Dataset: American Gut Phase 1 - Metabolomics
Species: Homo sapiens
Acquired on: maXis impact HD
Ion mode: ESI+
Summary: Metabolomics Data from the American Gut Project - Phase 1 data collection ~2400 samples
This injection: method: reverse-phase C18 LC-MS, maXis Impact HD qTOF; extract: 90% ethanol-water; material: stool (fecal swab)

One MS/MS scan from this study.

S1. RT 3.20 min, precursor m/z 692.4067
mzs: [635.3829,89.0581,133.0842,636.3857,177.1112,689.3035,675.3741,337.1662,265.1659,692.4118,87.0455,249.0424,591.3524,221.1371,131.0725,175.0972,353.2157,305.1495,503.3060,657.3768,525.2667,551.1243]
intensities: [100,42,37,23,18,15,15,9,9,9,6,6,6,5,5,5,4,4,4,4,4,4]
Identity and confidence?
Likely formula C30H58O16 ([M+NH4]+, ion C30H62NO16+). A better scan would help confirm this. Confidence 0.83.
Chance of each structure for C30H58O16 [M+NH4]+: OCCOCCOCCOCCOCCOCCOC1COC2C(OCCOCCOCCOCCOCCOCCO)COC12 (in silico) (7%); O=C(O)CCCCC(=O)OCCOCCOCCOCCOCCOCCOCCOCCOCCOCCOCCOCCO (3%); O=C(CCCCC(=O)OCCOCCOCCOCCOCCOCCO)OCCOCCOCCOCCOCCOCCO (in silico) (3%); something else (87%)
